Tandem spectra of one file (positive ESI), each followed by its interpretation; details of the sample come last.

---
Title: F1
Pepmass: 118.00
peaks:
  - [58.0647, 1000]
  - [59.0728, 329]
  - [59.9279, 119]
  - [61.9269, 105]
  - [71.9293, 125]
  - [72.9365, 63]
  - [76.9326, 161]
Likely inorganic or metal-containing ion. This scan alone may not settle the call. Retention time: 18.5 min.

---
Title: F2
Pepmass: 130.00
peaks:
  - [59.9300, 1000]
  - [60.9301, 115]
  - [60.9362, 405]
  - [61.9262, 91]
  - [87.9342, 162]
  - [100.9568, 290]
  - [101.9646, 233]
Likely inorganic or metal-containing ion. Retention time: 18.5 min.

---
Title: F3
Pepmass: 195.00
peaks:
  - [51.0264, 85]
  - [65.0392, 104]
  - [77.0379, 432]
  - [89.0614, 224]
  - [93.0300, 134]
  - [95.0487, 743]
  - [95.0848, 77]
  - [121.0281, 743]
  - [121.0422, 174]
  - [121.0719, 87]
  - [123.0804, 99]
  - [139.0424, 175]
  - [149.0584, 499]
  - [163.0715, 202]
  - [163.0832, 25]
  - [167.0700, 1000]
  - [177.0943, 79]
By mass alone: 121.0281 C7H5O2+. No confident formula. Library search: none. Retention time: 18.5 min.

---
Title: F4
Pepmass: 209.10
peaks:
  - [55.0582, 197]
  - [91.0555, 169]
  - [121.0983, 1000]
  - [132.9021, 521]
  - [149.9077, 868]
Likely inorganic or metal-containing ion. This scan alone may not settle the call. Retention time: 18.5 min.

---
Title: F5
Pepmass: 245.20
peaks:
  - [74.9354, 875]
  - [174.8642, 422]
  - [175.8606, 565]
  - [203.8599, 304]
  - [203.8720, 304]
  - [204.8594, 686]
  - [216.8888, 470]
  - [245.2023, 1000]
Likely inorganic or metal-containing ion. This scan alone may not settle the call. Retention time: 18.5 min.

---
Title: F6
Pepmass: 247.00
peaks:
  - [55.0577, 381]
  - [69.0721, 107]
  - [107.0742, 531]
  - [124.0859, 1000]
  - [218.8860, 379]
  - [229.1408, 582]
Likely inorganic or metal-containing ion. This scan alone may not settle the call. Retention time: 18.5 min.

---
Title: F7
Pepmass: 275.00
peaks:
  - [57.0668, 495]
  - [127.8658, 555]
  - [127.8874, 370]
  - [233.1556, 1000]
Likely inorganic or metal-containing ion. This scan alone may not settle the call. Retention time: 18.5 min.

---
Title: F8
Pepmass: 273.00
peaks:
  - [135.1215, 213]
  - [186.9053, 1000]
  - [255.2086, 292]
Likely inorganic or metal-containing ion. This scan alone may not settle the call. Retention time: 18.5 min.

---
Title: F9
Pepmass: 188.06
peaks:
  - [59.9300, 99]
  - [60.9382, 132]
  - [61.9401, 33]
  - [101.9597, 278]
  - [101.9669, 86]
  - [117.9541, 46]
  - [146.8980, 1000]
Likely inorganic or metal-containing ion. Retention time: 18.5 min.

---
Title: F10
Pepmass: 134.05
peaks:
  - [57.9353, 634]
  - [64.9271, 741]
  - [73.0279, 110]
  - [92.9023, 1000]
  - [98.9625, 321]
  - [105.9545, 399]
Likely inorganic or metal-containing ion. Retention time: 18.5 min.

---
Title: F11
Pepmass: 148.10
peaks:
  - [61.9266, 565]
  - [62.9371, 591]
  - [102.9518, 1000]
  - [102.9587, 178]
Likely inorganic or metal-containing ion. This scan alone may not settle the call. Retention time: 18.5 min.

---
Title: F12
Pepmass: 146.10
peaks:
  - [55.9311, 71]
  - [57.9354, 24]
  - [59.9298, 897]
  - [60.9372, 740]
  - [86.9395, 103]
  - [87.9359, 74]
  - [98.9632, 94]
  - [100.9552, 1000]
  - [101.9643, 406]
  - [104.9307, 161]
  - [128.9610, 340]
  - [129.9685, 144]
Likely inorganic or metal-containing ion. Retention time: 18.5 min.

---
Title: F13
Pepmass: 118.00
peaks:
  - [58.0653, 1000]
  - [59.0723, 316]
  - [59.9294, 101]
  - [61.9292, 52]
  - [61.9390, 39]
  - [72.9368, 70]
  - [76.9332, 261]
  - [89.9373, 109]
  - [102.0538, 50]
Likely inorganic or metal-containing ion. This scan alone may not settle the call. Retention time: 18.5 min.

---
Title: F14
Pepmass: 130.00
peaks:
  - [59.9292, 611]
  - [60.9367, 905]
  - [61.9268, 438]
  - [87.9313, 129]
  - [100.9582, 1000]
Likely inorganic or metal-containing ion. This scan alone may not settle the call. Retention time: 18.5 min.

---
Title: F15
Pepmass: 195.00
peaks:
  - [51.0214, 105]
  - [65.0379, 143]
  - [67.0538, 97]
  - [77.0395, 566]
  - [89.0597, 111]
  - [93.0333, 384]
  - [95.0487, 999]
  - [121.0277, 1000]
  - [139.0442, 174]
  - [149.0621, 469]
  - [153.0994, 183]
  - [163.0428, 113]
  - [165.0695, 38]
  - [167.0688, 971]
No confident formula. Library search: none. Retention time: 18.6 min.

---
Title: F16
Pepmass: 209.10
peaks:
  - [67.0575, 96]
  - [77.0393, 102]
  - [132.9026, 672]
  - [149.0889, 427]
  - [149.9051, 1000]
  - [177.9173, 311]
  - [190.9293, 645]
Likely inorganic or metal-containing ion. This scan alone may not settle the call. Retention time: 18.6 min.

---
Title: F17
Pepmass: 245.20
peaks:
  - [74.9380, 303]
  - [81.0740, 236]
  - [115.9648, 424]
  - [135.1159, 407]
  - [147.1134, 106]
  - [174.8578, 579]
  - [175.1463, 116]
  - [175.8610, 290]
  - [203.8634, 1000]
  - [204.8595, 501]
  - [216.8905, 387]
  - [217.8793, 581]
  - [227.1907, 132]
Likely inorganic or metal-containing ion. This scan alone may not settle the call. Retention time: 18.6 min.

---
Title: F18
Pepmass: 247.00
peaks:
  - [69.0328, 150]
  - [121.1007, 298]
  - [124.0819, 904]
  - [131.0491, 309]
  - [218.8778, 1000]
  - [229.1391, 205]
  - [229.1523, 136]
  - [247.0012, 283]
Likely inorganic or metal-containing ion. This scan alone may not settle the call. Retention time: 18.6 min.

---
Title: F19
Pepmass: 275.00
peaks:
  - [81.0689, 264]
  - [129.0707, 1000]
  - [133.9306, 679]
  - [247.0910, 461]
Likely inorganic or metal-containing ion. This scan alone may not settle the call. Retention time: 18.6 min.

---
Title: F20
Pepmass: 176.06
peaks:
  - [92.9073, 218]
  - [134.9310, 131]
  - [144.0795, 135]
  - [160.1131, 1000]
Likely inorganic or metal-containing ion. This scan alone may not settle the call. Retention time: 18.6 min.

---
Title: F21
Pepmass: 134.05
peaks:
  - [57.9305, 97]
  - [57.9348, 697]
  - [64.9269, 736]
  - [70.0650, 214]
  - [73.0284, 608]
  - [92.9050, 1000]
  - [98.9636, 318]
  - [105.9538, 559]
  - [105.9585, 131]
Likely inorganic or metal-containing ion. Retention time: 18.6 min.

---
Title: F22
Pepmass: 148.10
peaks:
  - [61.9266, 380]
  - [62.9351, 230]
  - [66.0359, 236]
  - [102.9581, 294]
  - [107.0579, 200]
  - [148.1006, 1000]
Likely inorganic or metal-containing ion. This scan alone may not settle the call. Retention time: 18.6 min.

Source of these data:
Sample origin: Mus musculus
MS platform: ABI Sciex 5600 TripleTOF
Genotype: wild type
Treatment: none (chow diet)
Material: serum
This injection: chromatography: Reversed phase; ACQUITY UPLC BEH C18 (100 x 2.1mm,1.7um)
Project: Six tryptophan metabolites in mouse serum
